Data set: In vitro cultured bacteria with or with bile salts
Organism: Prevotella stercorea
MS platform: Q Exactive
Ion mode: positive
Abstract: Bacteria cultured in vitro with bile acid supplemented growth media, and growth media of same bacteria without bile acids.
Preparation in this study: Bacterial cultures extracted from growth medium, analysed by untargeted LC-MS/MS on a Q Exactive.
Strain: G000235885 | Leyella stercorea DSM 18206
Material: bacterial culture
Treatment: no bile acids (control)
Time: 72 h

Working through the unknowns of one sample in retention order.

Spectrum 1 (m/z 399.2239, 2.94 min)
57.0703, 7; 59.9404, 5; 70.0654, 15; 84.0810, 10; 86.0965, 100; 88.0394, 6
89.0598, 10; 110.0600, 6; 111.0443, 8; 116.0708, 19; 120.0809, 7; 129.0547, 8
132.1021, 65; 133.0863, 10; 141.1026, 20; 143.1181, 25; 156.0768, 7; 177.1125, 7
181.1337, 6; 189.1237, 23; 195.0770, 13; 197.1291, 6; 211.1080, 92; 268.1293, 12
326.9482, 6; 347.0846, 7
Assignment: Ion formula C18H31N4O6+; adduct and structure open. This scan alone may not settle the call. Confidence 0.95.
Assigned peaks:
268.1293: C12H18N3O4+
211.1080: C10H15N2O3+
197.1291: C10H17N2O2+
195.0770: C9H11N2O3+
189.1237: C8H17N2O3+
181.1337: C10H17N2O+
177.1125: C8H17O4+
156.0768: C6H10N3O2+
143.1181: C7H15N2O+
141.1026: C7H13N2O+
133.0863: C6H13O3+
132.1021: C6H14NO2+
129.0547: C6H9O3+
120.0809: C8H10N+
116.0708: C5H10NO2+
111.0443: C6H7O2+
110.0600: C6H8NO+
89.0598: C4H9O2+
88.0394: C3H6NO2+
86.0965: C5H12N+
84.0810: C5H10N+
70.0654: C4H8N+
57.0703: C4H9+

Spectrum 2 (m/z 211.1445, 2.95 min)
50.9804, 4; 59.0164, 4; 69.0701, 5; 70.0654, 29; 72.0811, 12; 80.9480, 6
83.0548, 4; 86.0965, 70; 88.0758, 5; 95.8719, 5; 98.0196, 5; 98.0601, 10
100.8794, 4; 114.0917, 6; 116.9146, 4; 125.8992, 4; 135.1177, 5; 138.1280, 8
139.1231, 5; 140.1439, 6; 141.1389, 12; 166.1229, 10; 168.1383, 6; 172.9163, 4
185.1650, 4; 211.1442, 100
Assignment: Likely formula C11H18N2O2 ([M+H]+, ion C11H19N2O2+). Confidence 0.85.
Assigned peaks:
211.1442: C11H19N2O2+ precursor
168.1383: C10H18NO+
166.1229: C10H16NO+
141.1389: C8H17N2+
140.1439: C9H18N+
139.1231: C8H15N2+
138.1280: C9H16N+
135.1177: C10H15+
114.0917: C6H12NO+
98.0601: C5H8NO+
88.0758: C4H10NO+
86.0965: C5H12N+
72.0811: C4H10N+
70.0654: C4H8N+
69.0701: C5H9+
Ranked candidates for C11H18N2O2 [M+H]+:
0.17 Cyclo(proline-leucine), CC(C)CC1NC(=O)C2CCCN2C1=O
0.83 none of these

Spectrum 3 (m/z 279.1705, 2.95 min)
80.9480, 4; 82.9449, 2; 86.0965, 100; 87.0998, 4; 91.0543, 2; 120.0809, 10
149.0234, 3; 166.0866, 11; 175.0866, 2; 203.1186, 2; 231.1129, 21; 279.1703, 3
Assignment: [M+H]+ of C15H22N2O3; a weak lead is H-Leu-Phe-OH, CC(C)CC(N)C(=O)NC(Cc1ccccc1)C(=O)O or something close to it. Likely class: Carboxylic acids and derivatives. Confidence 0.63.
Assigned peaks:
279.1703: C15H23N2O3+ precursor
231.1129: C13H15N2O2+
166.0866: C9H12NO2+
120.0809: C8H10N+
86.0965: C5H12N+
Ranked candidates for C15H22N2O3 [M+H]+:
0.24 H-Leu-Phe-OH, CC(C)CC(N)C(=O)NC(Cc1ccccc1)C(=O)O
0.76 none of these

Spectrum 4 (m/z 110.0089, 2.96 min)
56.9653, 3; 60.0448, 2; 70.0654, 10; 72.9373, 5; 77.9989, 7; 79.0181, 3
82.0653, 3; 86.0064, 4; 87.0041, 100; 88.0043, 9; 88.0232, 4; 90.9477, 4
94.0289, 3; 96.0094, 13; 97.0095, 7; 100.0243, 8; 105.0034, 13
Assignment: Probably not a sample metabolite as such: magnesium adduct ion, MgC3H4NO2+. Confidence 0.94.

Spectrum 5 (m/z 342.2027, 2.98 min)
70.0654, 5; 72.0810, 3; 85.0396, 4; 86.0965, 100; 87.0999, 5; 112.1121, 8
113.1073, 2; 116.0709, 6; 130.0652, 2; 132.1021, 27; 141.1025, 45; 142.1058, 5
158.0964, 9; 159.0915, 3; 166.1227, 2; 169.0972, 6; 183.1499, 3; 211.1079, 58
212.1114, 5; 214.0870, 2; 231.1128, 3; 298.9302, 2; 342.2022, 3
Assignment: Tentative composition C16H28N3O5+. Confidence 0.82.
Assigned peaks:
342.2022: C16H28N3O5+ precursor
211.1079: C10H15N2O3+
169.0972: C8H13N2O2+
158.0964: C11H12N+
141.1025: C7H13N2O+
132.1021: C6H14NO2+
116.0709: C5H10NO2+
112.1121: C7H14N+
86.0965: C5H12N+
70.0654: C4H8N+

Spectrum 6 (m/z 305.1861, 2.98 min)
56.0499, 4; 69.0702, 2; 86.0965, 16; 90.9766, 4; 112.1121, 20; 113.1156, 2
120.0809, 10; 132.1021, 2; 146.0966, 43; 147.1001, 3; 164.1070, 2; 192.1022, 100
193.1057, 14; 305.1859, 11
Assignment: Likely formula C17H24N2O3 ([M+H]+, ion C17H25N2O3+). Likely class: Carboxylic acids and derivatives. Confidence 0.76.
Assigned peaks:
305.1859: C17H25N2O3+ precursor
192.1022: C11H14NO2+
146.0966: C10H12N+
120.0809: C8H10N+
112.1121: C7H14N+
86.0965: C5H12N+
56.0499: C3H6N+

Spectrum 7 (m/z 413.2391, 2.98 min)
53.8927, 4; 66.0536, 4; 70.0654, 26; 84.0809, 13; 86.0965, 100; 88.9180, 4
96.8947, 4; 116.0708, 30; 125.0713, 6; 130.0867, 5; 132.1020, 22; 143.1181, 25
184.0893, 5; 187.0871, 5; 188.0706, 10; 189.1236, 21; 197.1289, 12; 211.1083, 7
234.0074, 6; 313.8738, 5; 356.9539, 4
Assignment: Tentative composition C19H33N4O6+. Confidence 0.77.
Assigned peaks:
211.1083: C10H15N2O3+
197.1289: C10H17N2O2+
189.1236: C8H17N2O3+
188.0706: C11H10NO2+
187.0871: C11H11N2O+
143.1181: C7H15N2O+
132.1020: C6H14NO2+
130.0867: C6H12NO2+
125.0713: C6H9N2O+
116.0708: C5H10NO2+
86.0965: C5H12N+
84.0809: C5H10N+
70.0654: C4H8N+

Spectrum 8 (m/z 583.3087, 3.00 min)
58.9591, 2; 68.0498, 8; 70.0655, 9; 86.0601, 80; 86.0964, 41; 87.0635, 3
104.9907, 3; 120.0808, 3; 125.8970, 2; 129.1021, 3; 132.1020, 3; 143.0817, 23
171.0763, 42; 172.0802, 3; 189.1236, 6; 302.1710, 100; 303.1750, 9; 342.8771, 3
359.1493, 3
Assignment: Tentative composition C26H43N6O9+. Confidence 0.80.
Assigned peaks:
302.1710: C13H24N3O5+
189.1236: C8H17N2O3+
171.0763: C7H11N2O3+
143.0817: C6H11N2O2+
86.0964: C5H12N+
86.0601: C4H8NO+
70.0655: C4H8N+
68.0498: C4H6N+

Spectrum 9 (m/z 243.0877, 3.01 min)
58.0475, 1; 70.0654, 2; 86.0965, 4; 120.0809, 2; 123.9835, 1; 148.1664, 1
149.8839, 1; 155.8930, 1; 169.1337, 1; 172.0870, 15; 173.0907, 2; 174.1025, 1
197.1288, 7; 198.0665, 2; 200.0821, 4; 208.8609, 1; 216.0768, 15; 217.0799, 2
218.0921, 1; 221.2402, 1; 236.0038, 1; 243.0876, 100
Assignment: [M+H]+ of C12H10N4O2, probably lumichrome, Cc1cc2nc3[nH]c(=O)[nH]c(=O)c3nc2cc1C. Likely class: Pteridines and derivatives. Confidence 0.71.
Assigned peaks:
243.0876: C12H11N4O2+ precursor
216.0768: C11H10N3O2+
200.0821: C11H10N3O+
198.0665: C11H8N3O+
172.0870: C10H10N3+
Ranked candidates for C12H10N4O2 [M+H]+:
0.71 lumichrome, Cc1cc2nc3[nH]c(=O)[nH]c(=O)c3nc2cc1C
0.10 8,9-dimethyl-1H-pyrimido[5,4-c]cinnoline-2,4-dione, Cc1cc2nnc3c(=O)[nH]c(=O)[nH]c3c2cc1C
0.04 1,8-dimethylbenzo[g]pteridine-2,4-dione, Cc1ccc2nc3c(=O)[nH]c(=O)n(C)c3nc2c1
0.15 none of these

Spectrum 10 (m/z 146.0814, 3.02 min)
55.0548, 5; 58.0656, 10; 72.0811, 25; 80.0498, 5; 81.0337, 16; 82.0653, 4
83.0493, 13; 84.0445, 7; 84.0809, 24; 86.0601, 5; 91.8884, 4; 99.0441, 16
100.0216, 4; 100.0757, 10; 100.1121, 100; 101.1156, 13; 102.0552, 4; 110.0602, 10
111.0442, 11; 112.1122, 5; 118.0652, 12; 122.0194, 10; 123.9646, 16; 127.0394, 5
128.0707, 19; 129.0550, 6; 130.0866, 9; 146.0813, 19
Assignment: Likely formula C6H11NO3 ([M+H]+, ion C6H12NO3+). Confidence 0.81.
Assigned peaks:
146.0813: C6H12NO3+ precursor
129.0550: C6H9O3+
128.0707: C6H10NO2+
111.0442: C6H7O2+
110.0602: C6H8NO+
102.0552: C4H8NO2+
100.0757: C5H10NO+
99.0441: C5H7O2+
86.0601: C4H8NO+
84.0809: C5H10N+
84.0445: C4H6NO+
83.0493: C5H7O+
82.0653: C5H8N+
81.0337: C5H5O+
80.0498: C5H6N+
72.0811: C4H10N+
58.0656: C3H8N+
55.0548: C4H7+

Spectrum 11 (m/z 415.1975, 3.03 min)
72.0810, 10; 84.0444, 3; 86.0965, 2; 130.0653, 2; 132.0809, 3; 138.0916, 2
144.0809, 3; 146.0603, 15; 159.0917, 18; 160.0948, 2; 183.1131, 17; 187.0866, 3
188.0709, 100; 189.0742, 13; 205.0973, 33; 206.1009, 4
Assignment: Likely formula C21H26N4O5 ([M+H]+, ion C21H27N4O5+). Likely class: Carboxylic acids and derivatives. Confidence 0.85.
Assigned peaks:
205.0973: C11H13N2O2+
188.0709: C11H10NO2+
183.1131: C9H15N2O2+
159.0917: C10H11N2+
146.0603: C9H8NO+
72.0810: C4H10N+
Ranked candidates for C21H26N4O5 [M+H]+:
0.14 CC(C)C(NC(=O)C1CCC(=O)N1)C(=O)NC(Cc1c[nH]c2ccccc12)C(=O)O (in silico)
0.86 none of these

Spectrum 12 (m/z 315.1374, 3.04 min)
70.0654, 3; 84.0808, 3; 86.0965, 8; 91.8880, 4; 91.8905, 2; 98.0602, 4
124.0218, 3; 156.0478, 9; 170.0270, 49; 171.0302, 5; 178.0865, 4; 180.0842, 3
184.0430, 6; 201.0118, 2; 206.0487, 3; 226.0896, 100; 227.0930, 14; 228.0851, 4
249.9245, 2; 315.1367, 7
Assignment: By mass alone: 86.0965 C5H12N+. Candidate ion formulas, none certain: C14H23N2O4S+ 0.36.

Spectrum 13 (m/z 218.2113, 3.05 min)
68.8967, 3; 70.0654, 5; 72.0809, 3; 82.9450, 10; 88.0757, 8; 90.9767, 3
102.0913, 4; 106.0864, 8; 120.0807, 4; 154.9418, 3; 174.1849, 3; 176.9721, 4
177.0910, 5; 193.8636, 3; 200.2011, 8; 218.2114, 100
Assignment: Ion formula C12H28NO2+; adduct and structure open. Confidence 0.98.
Assigned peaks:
218.2114: C12H28NO2+ precursor
200.2011: C12H26NO+
174.1849: C10H24NO+

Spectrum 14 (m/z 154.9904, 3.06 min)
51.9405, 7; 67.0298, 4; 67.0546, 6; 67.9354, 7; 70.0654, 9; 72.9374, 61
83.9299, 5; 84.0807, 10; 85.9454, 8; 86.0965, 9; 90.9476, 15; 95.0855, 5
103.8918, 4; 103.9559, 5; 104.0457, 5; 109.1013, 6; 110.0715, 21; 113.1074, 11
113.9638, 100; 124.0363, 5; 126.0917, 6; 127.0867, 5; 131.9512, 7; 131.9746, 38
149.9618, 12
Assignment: Reads as inorganic or metal-containing ion. Confidence 0.80.

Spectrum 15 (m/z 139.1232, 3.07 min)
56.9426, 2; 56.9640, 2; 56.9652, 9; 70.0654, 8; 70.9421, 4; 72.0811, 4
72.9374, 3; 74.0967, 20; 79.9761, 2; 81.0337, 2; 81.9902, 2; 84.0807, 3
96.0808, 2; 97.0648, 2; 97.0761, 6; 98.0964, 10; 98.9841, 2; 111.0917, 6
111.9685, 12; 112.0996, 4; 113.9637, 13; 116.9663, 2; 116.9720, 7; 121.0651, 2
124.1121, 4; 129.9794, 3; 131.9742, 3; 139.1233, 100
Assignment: Tentative composition C8H15N2+. The call may need more than this one scan.

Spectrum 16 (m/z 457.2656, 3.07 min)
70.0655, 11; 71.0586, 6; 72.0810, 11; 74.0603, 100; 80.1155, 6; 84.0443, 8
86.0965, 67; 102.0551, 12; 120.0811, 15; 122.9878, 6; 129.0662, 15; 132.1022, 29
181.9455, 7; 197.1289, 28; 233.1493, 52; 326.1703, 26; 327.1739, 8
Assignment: Likely formula C21H36N4O7 ([M+H]+, ion C21H37N4O7+). Likely class: Polypeptides. Confidence 0.82.
Assigned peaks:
326.1703: C15H24N3O5+
233.1493: C10H21N2O4+
197.1289: C10H17N2O2+
132.1022: C6H14NO2+
129.0662: C5H9N2O2+
120.0811: C8H10N+
102.0551: C4H8NO2+
86.0965: C5H12N+
84.0443: C4H6NO+
74.0603: C3H8NO+
72.0810: C4H10N+
70.0655: C4H8N+

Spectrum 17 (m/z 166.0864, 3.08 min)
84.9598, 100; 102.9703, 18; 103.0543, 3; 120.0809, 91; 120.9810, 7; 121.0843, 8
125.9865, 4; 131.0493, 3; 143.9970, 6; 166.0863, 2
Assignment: Tentatively Phenylalanine, NC(Cc1ccccc1)C(=O)O (C9H11NO2, [M+H]+). Some main peaks are unassigned, so the spectrum may be mixed.

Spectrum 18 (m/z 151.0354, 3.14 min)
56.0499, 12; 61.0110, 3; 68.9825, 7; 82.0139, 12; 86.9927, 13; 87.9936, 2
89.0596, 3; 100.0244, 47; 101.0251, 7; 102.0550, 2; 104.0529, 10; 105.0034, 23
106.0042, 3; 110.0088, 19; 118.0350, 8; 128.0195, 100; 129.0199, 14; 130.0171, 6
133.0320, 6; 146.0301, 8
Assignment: Probably not a sample metabolite as such: magnesium adduct ion, MgC5H7N2O2+. Confidence 0.79.

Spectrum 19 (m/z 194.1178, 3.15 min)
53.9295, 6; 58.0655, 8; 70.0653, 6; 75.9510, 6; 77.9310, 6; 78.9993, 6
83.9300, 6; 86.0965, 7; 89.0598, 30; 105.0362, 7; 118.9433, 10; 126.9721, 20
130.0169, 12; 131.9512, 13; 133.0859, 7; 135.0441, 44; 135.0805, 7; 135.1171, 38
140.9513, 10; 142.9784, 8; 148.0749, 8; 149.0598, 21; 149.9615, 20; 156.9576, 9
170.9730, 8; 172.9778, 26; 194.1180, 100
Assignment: Ion formula C11H16NO2+; adduct and structure open. This scan alone may not settle the call.
